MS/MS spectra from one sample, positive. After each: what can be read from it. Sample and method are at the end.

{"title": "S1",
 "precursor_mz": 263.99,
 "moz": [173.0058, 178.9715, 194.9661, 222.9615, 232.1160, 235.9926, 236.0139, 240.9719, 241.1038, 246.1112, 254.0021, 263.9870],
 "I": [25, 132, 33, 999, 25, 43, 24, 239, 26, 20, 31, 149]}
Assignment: Likely inorganic or metal-containing ion. tR 221 s.

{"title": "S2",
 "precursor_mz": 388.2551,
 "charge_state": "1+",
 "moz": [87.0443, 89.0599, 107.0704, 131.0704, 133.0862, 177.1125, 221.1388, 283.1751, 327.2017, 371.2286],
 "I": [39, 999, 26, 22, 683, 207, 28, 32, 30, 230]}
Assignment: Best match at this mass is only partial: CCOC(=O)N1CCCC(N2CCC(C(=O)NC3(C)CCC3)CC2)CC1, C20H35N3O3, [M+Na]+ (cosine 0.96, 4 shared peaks). Formula: undetermined. Low-mass fragments fit 133.0862 C6H13O3+, 89.0599 C4H9O2+. Often a marker: 133.0862 (polyethylene glycol unit), 89.0599 (polyethylene glycol unit); isomers are possible. tR 212 s.

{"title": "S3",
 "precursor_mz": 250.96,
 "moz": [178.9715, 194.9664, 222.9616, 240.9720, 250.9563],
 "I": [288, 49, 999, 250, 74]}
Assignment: Likely inorganic or metal-containing ion. tR 210 s.

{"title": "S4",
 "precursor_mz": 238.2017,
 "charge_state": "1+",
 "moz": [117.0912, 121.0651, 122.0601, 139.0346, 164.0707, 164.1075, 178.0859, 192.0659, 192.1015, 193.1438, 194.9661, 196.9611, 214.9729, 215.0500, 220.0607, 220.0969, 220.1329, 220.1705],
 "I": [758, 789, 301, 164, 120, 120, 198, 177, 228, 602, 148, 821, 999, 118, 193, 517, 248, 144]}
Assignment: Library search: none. Formula: undetermined. tR 204 s.

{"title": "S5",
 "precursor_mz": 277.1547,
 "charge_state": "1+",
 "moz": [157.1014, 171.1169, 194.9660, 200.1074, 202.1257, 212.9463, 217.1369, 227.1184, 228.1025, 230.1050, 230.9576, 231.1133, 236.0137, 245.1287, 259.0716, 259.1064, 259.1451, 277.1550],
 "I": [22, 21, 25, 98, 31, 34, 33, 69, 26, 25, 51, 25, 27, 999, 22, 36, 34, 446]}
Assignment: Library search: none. Formula: undetermined. tR 225 s.

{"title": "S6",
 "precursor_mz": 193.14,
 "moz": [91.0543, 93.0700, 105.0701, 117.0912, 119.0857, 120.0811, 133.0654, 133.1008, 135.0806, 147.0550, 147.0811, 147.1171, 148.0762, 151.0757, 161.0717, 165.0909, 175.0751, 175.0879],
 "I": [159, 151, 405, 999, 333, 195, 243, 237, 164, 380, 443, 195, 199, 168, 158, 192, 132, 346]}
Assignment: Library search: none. Formula: undetermined. tR 205 s.

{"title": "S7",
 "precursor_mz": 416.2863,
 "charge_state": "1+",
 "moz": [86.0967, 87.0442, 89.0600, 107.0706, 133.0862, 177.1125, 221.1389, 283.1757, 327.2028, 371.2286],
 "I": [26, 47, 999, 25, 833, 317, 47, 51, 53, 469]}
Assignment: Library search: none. Formula: undetermined. Low-mass fragments fit 133.0862 C6H13O3+, 89.0600 C4H9O2+. Often a marker: 133.0862 (polyethylene glycol unit), 89.0600 (polyethylene glycol unit); isomers are possible. tR 213 s.

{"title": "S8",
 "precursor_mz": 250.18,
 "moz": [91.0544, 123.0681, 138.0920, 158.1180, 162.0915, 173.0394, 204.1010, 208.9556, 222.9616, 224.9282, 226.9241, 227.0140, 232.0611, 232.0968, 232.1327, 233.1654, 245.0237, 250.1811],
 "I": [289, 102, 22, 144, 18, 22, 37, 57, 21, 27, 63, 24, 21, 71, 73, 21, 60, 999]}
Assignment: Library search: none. Formula: undetermined. Low-mass fragments fit 158.1180 C8H16NO2+, 138.0920 C8H12NO+, 91.0544 C7H7+. Often a marker: 91.0544 (benzyl or tropylium); isomers are possible. tR 216 s.

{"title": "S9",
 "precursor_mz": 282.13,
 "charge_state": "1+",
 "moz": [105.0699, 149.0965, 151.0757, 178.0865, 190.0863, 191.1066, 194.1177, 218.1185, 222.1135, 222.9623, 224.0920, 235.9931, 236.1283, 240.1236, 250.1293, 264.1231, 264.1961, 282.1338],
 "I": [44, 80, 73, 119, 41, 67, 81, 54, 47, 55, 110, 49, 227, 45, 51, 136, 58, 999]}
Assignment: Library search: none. Formula: undetermined. Low-mass fragments fit 105.0699 C8H9+. tR 215 s.

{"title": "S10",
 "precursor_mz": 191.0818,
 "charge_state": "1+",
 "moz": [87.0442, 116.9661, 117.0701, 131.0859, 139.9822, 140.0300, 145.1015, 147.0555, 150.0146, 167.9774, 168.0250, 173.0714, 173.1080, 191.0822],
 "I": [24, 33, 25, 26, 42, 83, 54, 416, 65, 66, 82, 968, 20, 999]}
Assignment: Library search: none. Formula: undetermined. tR 216 s.

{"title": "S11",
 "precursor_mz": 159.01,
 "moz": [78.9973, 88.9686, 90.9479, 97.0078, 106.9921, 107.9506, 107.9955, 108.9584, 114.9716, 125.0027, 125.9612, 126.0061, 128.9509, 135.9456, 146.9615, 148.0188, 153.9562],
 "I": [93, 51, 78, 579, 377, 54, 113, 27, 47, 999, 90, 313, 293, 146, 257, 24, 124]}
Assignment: Reads as calcium adduct ion (CaC6H5N3+). tR 202 s.

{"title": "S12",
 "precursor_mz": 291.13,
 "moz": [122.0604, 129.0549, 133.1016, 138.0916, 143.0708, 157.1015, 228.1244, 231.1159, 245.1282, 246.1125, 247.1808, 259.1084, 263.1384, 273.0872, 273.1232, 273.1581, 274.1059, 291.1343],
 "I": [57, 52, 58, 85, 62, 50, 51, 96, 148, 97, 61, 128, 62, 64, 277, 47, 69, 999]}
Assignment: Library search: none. Formula: undetermined. Low-mass fragments fit 138.0916 C8H12NO+, 133.1016 C10H13+, 129.0549 C6H9O3+, 122.0604 C7H8NO+. tR 207 s.

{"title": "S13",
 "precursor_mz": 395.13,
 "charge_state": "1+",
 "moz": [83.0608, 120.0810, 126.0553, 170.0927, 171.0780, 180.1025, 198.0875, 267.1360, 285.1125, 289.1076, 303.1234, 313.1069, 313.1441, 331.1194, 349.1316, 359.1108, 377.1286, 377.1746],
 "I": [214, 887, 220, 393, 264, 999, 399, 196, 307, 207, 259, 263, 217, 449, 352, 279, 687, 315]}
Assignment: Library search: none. Formula: undetermined. Low-mass fragments fit 170.0927 C7H12N3O2+, 126.0553 C6H8NO2+, 120.0810 C8H10N+, 83.0608 C4H7N2+. Often a marker: 120.0810 (phenylalanine immonium); isomers are possible. tR 224 s.

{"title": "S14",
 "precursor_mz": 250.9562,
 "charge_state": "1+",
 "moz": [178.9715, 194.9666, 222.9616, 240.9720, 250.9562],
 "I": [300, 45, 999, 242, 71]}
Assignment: Likely inorganic or metal-containing ion. tR 223 s.

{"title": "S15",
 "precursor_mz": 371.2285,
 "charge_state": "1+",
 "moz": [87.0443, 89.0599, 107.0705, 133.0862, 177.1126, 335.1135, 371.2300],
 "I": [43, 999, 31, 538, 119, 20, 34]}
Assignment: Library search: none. Formula: undetermined. Low-mass fragments fit 133.0862 C6H13O3+, 89.0599 C4H9O2+. Often a marker: 133.0862 (polyethylene glycol unit), 89.0599 (polyethylene glycol unit); isomers are possible. tR 213 s.

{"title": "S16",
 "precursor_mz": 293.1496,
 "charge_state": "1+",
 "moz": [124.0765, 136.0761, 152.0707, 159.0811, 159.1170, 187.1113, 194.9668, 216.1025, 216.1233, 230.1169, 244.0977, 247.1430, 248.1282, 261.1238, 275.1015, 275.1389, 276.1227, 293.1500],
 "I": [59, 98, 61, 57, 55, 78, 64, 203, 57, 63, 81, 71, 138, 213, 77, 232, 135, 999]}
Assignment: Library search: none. Formula: undetermined. Low-mass fragments fit 159.1170 C12H15+, 152.0707 C8H10NO2+, 136.0761 C8H10NO+, 124.0765 C7H10NO+. Often a marker: 136.0761 (tyrosine immonium); isomers are possible. tR 220 s.

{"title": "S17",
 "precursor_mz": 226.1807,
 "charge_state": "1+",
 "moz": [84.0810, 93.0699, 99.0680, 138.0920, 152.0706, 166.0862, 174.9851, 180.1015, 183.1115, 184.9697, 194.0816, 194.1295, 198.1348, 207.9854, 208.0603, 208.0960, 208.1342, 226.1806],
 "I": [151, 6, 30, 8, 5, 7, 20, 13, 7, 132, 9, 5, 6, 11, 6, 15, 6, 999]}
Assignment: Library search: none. Formula: undetermined. Low-mass fragments fit 138.0920 C8H12NO+, 84.0810 C5H10N+. Often a marker: 84.0810 (lysine or pipecolate immonium); isomers are possible. tR 201 s.

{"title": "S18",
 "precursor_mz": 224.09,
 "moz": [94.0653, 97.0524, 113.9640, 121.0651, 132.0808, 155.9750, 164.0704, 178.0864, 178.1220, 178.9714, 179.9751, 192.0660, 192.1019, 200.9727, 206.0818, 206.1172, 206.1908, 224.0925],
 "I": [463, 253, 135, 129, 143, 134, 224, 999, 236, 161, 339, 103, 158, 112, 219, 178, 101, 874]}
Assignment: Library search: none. Formula: undetermined. Low-mass fragments fit 132.0808 C9H10N+, 94.0653 C6H8N+. tR 217 s.

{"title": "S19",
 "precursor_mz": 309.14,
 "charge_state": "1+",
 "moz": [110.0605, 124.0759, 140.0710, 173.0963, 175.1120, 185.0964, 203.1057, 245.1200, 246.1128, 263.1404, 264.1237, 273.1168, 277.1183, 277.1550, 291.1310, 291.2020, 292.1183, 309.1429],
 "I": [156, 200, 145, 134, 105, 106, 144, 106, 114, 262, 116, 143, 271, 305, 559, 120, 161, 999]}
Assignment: Reads as calcium adduct ion (CaC10H27N3O3S+). tR 218 s.

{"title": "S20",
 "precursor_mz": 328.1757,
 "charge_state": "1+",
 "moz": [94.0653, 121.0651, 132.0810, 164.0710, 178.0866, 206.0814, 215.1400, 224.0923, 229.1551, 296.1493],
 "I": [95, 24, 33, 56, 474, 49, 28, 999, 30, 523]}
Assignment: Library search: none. Formula: undetermined. Low-mass fragments fit 94.0653 C6H8N+. tR 211 s.

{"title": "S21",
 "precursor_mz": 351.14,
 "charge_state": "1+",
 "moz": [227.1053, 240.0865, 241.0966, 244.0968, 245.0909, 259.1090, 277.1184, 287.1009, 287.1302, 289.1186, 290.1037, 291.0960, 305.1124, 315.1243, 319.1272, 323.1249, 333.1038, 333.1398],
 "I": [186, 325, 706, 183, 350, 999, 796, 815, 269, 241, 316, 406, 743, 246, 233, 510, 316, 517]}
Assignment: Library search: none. Formula: undetermined. tR 226 s.

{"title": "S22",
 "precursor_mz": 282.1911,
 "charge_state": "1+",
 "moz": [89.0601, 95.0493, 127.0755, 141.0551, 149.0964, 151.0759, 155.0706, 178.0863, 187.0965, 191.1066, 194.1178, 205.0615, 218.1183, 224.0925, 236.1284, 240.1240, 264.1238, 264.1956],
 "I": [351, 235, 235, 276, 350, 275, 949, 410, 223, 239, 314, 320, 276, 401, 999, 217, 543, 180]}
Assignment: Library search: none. Formula: undetermined. Low-mass fragments fit 89.0601 C4H9O2+. Often a marker: 89.0601 (polyethylene glycol unit); isomers are possible. tR 212 s.

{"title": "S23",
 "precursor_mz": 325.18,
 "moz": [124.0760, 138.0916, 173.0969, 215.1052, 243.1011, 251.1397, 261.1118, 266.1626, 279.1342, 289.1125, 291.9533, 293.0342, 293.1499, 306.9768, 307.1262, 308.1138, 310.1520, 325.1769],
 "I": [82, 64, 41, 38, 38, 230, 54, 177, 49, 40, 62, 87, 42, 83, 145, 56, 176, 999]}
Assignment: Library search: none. Formula: undetermined. Low-mass fragments fit 138.0916 C8H12NO+, 124.0760 C7H10NO+. tR 211 s.

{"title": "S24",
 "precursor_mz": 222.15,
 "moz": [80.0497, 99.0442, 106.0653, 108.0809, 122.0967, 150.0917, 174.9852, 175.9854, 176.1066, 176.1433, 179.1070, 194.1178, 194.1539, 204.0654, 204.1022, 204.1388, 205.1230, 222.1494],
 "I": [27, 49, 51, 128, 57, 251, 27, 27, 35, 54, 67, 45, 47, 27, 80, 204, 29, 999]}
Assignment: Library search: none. Formula: undetermined. Low-mass fragments fit 150.0917 C9H12NO+, 122.0967 C8H12N+, 108.0809 C7H10N+, 106.0653 C7H8N+, 99.0442 C5H7O2+, 80.0497 C5H6N+. tR 214 s.

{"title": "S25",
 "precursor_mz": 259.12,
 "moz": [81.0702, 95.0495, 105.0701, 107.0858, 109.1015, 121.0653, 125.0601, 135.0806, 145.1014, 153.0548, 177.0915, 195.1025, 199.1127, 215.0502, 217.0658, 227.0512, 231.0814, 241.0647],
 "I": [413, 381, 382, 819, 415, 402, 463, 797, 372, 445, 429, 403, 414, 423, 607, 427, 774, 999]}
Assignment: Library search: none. Formula: undetermined. Low-mass fragments fit 135.0806 C9H11O+, 125.0601 C7H9O2+, 121.0653 C8H9O+, 109.1015 C8H13+, 107.0858 C8H11+, 105.0701 C8H9+, 95.0495 C6H7O+, 81.0702 C6H9+. tR 214 s.

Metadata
Organism listed for the study: Pseudonitzschia
MS platform: Q-Exactive
Extract: unfiltered
Material: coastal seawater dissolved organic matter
Setting: coastal seawater site
Title: Pseudonitzschia Metabolomes
